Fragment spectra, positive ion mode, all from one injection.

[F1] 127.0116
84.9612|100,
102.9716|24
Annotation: Likely inorganic or metal-containing ion. (p = 0.80). It comes off at 0.6 min.

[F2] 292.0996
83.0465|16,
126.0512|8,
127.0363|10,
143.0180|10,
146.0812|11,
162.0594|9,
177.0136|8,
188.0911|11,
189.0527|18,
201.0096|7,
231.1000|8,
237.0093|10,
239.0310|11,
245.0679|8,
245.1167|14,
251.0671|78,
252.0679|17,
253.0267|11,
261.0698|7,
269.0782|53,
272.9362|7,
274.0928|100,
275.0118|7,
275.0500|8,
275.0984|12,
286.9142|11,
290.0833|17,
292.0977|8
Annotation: Best ion formula, uncertain: C11H18NO8+. This scan alone may not settle the call. Much of the strong signal is not assigned to this ion. It comes off at 0.8 min.

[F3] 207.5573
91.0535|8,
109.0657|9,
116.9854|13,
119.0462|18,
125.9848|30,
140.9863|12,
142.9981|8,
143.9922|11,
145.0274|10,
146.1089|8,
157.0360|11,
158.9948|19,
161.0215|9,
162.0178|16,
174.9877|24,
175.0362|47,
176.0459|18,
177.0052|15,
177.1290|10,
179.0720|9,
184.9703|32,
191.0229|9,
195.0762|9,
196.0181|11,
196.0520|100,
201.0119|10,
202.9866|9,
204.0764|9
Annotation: Formula: undetermined. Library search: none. It comes off at 2.0 min.

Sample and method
Source: Citrus sinensis
Acquired on: maXis 4G
Preparation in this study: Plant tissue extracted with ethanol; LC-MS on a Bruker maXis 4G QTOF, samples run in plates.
Genotype: rootstock: Sour Orange
Health: Non-Survivor
Strain: Parson Brown
Material: Leaf
Hlb disease rating: 1
Study: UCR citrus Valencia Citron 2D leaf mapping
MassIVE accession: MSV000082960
